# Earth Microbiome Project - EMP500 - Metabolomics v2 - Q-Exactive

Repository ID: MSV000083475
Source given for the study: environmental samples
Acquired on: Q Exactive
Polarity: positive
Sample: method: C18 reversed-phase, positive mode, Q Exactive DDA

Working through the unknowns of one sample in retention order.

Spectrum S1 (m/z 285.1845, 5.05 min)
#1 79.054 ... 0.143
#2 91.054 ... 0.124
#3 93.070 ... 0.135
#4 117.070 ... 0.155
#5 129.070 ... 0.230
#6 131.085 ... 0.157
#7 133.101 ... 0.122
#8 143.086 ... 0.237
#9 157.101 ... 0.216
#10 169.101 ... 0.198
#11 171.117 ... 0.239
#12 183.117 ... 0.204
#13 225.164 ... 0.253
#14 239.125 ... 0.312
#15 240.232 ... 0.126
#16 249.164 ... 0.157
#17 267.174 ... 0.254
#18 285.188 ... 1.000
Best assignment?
Mass differences fit H2O to 267.174, 2 H2O to 249.164, C2H4O2 to 225.164. Small ions: 171.117 C13H15+, 169.101 C13H13+, 157.101 C12H13+, 143.086 C11H11+, 133.101 C10H13+, 131.085 C10H11+, 129.070 C10H9+, 117.070 C9H9+, 93.070 C7H9+, 91.054 C7H7+, 79.054 C6H7+. Commonly read as 91.054 (benzyl or tropylium), though other structures fit. No confident formula. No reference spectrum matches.

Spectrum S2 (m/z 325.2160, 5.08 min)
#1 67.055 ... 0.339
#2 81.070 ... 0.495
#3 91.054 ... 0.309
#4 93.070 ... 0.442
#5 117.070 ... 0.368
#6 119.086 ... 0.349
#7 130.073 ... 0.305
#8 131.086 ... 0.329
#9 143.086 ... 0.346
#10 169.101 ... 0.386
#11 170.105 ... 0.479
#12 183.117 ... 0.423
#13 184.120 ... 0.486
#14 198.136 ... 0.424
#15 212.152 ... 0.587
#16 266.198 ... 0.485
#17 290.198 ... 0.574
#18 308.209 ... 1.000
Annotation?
Composition C22H29O2+; not identified further. Some main peaks are unassigned, so the spectrum may be mixed.

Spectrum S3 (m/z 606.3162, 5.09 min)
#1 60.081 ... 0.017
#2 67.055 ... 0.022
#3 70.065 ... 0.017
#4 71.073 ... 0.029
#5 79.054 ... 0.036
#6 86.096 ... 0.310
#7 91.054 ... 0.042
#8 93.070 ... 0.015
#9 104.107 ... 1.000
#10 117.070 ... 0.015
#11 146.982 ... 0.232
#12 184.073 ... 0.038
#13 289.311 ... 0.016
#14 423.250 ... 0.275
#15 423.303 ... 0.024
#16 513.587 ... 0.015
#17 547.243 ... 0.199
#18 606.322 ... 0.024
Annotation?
Tentatively the lipid PC 22:5 (C30H50NO8P, [M+Na]+).
Peak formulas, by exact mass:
- 86.096 C5H12N+
- 91.054 C7H7+
- 104.107 C5H14NO+
- 146.982 C2H5NaO4P+
- 547.243 C27H41NaO8P+ (C3H9N lost)
- 606.322 precursor

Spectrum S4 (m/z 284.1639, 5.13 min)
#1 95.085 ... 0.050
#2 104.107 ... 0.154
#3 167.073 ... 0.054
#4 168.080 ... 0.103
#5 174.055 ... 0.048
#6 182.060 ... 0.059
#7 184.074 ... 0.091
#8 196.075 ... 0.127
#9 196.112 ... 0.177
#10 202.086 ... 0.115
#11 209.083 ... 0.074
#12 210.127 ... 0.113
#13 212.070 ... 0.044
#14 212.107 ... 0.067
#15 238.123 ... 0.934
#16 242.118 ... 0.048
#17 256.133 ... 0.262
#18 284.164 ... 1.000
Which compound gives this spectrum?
Ion C18H22NO2+, likely [M+H]+ of C18H21NO2; structure open.
Peak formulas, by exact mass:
- 95.085 C7H11+ (C11H11NO2 lost)
- 104.107 C5H14NO+ (C13H8O lost)
- 168.080 C12H10N+ (C6H12O2 lost)
- 174.055 C10H8NO2+ (C8H14 lost)
- 182.060 C12H8NO+ (C6H14O lost)
- 196.075 C13H10NO+ (C5H12O lost)
- 196.112 C14H14N+ (C4H8O2 lost)
- 202.086 C12H12NO2+ (C6H10 lost)
- 210.127 C15H16N+ (C3H6O2 lost)
- 212.070 C13H10NO2+ (C5H12 lost)
- 212.107 C14H14NO+ (C4H8O lost)
- 238.123 C16H16NO+ (C2H6O lost)
- 242.118 C15H16NO2+ (C3H6 lost)
- 256.133 C16H18NO2+ (C2H4 lost)
- 284.164 precursor

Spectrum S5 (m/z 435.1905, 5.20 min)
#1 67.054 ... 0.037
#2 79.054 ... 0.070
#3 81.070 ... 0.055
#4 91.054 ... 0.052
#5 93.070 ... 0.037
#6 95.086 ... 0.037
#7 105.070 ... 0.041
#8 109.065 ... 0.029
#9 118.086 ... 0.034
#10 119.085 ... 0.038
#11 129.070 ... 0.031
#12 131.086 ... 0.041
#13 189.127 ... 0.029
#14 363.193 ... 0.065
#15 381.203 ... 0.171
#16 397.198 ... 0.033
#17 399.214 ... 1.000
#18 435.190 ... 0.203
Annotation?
Ion C22H33ClNaO5+, likely [M+Na]+ of C22H33ClO5; structure open.
Peak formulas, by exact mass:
- 79.054 C6H7+
- 81.070 C6H9+
- 91.054 C7H7+
- 105.070 C8H9+
- 131.086 C10H11+
- 399.214 C22H32NaO5+ (HCl lost)
- 435.190 precursor

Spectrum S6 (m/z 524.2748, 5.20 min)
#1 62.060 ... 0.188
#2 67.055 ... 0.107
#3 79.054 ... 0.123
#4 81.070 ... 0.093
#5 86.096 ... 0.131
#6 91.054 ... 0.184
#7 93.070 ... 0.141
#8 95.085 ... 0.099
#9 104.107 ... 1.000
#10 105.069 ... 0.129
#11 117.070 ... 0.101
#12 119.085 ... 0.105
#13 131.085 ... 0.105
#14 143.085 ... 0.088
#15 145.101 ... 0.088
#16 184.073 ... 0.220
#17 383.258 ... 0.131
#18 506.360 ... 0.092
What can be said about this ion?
Small ions: 145.101 C11H13+, 143.085 C11H11+, 131.085 C10H11+, 119.085 C9H11+, 117.070 C9H9+, 105.069 C8H9+, 104.107 C5H14NO+, 95.085 C7H11+, 93.070 C7H9+, 91.054 C7H7+, 86.096 C5H12N+, 81.070 C6H9+, 79.054 C6H7+, 67.055 C5H7+, 62.060 C2H8NO+. Commonly read as 104.107 (choline), 91.054 (benzyl or tropylium), though other structures fit. Candidate ion formulas, none certain: C29H38N3O6+, score 0.17. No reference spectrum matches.

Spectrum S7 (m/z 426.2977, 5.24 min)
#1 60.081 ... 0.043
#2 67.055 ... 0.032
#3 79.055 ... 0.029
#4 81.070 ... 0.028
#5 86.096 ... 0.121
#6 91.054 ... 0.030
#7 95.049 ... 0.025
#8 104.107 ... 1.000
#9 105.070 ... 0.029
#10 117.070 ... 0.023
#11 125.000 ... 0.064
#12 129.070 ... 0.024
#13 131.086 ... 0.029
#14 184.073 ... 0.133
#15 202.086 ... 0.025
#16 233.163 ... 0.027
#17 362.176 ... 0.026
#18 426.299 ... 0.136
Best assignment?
Tentatively the lipid LPC O-12:0 (C20H44NO6P, [M+H]+).
Peak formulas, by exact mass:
- 60.081 C3H10N+
- 86.096 C5H12N+
- 104.107 C5H14NO+
- 125.000 C2H6O4P+
- 184.073 C5H15NO4P+
- 426.299 precursor

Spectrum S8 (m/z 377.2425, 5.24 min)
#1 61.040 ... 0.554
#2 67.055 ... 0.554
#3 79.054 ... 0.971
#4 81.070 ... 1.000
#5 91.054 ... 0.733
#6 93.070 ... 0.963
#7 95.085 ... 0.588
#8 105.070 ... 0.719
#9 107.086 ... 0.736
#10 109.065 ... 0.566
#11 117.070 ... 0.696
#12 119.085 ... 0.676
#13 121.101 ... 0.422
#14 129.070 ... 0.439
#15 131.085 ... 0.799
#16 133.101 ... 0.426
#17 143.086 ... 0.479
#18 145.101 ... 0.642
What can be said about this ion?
Tentative composition C21H33N2O4+. Another ion of the same compound would help confirm this.
Peak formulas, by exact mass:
- 67.055 C5H7+
- 79.054 C6H7+
- 81.070 C6H9+
- 91.054 C7H7+
- 93.070 C7H9+
- 95.085 C7H11+
- 105.070 C8H9+
- 107.086 C8H11+
- 109.065 C7H9O+
- 117.070 C9H9+
- 119.085 C9H11+
- 121.101 C9H13+
- 129.070 C10H9+
- 131.085 C10H11+
- 133.101 C10H13+
- 143.086 C11H11+
- 145.101 C11H13+

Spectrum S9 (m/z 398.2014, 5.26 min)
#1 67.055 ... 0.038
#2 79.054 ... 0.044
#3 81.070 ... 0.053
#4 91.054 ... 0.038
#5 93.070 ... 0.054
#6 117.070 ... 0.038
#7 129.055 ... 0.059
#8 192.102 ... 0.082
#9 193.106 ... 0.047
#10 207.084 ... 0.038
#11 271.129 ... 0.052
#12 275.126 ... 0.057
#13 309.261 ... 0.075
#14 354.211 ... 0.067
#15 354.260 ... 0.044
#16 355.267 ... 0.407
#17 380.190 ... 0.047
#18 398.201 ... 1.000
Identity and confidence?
Mass differences fit H2O to 380.190, CO2 to 354.211. Small ions: 129.055 C6H9O3+, 117.070 C9H9+, 93.070 C7H9+, 91.054 C7H7+, 81.070 C6H9+, 79.054 C6H7+, 67.055 C5H7+. No confident formula. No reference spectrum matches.

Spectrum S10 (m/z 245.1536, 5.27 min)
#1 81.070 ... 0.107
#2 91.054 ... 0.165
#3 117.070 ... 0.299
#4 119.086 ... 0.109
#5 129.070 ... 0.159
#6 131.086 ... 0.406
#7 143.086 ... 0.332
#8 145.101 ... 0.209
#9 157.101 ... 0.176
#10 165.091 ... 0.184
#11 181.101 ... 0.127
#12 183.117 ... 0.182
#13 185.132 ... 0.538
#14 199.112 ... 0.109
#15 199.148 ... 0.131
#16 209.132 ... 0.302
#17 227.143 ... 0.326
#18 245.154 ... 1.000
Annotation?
Mass differences fit H2O to 227.143, 2 H2O to 209.132, CH2O2 to 199.148, C2H4O2 to 185.132. Small ions: 157.101 C12H13+, 145.101 C11H13+, 143.086 C11H11+, 131.086 C10H11+, 129.070 C10H9+, 119.086 C9H11+, 117.070 C9H9+, 91.054 C7H7+, 81.070 C6H9+. Commonly read as 91.054 (benzyl or tropylium), though other structures fit. No confident formula. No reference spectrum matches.

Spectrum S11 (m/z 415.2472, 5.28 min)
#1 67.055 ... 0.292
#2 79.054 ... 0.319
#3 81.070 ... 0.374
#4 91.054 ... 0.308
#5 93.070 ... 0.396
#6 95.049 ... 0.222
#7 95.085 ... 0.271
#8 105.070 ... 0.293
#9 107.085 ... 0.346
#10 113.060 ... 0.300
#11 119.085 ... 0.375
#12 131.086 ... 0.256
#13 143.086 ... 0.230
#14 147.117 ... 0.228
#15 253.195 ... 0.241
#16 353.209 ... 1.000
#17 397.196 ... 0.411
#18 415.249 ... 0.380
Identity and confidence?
Tentative composition C25H35O5+. A better scan would help confirm this.
Peak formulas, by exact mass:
- 67.055 C5H7+
- 79.054 C6H7+
- 81.070 C6H9+
- 91.054 C7H7+
- 93.070 C7H9+
- 95.049 C6H7O+
- 95.085 C7H11+
- 105.070 C8H9+
- 107.085 C8H11+
- 113.060 C6H9O2+
- 119.085 C9H11+
- 131.086 C10H11+
- 143.086 C11H11+
- 147.117 C11H15+
- 253.195 C19H25+ (C6H10O5 lost)
- 415.249 precursor

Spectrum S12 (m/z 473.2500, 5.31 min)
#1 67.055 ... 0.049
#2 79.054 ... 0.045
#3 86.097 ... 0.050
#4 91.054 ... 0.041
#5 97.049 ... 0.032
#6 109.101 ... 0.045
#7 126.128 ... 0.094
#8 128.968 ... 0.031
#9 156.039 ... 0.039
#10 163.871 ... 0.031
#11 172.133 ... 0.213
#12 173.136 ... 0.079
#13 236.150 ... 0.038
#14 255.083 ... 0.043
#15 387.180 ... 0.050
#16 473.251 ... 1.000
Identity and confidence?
Small ions: 172.133 C9H18NO2+, 126.128 C8H16N+, 109.101 C8H13+, 91.054 C7H7+, 86.097 C5H12N+, 79.054 C6H7+, 67.055 C5H7+. Commonly read as 91.054 (benzyl or tropylium), 86.097 (leucine or isoleucine immonium), though other structures fit. Candidate ion formulas, none certain: C23H41N2O4S2+, score 0.31. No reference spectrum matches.

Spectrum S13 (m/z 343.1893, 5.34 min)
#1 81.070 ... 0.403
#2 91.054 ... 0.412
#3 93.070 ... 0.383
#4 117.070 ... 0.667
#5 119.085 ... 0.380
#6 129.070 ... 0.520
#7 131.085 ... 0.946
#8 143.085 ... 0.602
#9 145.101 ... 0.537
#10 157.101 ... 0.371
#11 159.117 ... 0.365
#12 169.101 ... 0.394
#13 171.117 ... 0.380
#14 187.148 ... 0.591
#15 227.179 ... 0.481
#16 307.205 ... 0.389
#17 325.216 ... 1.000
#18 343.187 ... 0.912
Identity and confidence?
Small ions: 171.117 C13H15+, 169.101 C13H13+, 159.117 C12H15+, 157.101 C12H13+, 145.101 C11H13+, 143.085 C11H11+, 131.085 C10H11+, 129.070 C10H9+, 119.085 C9H11+, 117.070 C9H9+, 93.070 C7H9+, 91.054 C7H7+, 81.070 C6H9+. Commonly read as 91.054 (benzyl or tropylium), though other structures fit. No confident formula. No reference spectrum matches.

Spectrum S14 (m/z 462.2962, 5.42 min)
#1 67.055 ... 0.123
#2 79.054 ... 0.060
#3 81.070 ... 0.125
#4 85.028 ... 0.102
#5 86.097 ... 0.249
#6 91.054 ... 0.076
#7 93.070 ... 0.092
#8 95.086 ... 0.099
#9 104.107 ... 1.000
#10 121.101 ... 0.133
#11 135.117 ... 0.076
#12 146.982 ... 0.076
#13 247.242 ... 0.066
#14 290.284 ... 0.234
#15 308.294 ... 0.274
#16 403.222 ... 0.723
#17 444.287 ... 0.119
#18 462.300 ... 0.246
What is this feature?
Likely the lipid LPC O-13:0 (C21H46NO6P, [M+Na]+). A better scan would help confirm this.
Peak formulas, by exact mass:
- 67.055 C5H7+
- 79.054 C6H7+
- 81.070 C6H9+
- 85.028 C4H5O2+
- 86.097 C5H12N+
- 91.054 C7H7+
- 93.070 C7H9+
- 95.086 C7H11+
- 104.107 C5H14NO+
- 121.101 C9H13+
- 135.117 C10H15+
- 146.982 C2H5NaO4P+
- 247.242 C18H31+
- 290.284 C20H36N+ (CH10NaO6P lost)
- 308.294 C20H38NO+ (CH8NaO5P lost)
- 403.222 C18H37NaO6P+ (C3H9N lost)
- 462.300 precursor

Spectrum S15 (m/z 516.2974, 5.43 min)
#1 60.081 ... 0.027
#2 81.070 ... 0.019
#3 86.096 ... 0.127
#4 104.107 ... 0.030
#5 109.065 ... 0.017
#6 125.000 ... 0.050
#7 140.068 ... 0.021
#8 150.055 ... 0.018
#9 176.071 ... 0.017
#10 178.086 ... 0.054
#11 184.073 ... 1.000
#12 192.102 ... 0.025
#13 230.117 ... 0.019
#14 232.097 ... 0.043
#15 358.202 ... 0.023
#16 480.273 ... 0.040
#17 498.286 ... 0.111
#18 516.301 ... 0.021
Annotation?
Mass differences fit H2O to 498.286. Candidate ion formulas, none certain: C29H42NO7+, score 0.66; C24H47NNaO7S+, score 0.10. Assuming C29H42NO7+: fragments: 498.286 C29H40NO6+, 232.097 C13H14NO3+, 178.086 C10H12NO2+, 86.096 C5H12N+. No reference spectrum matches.
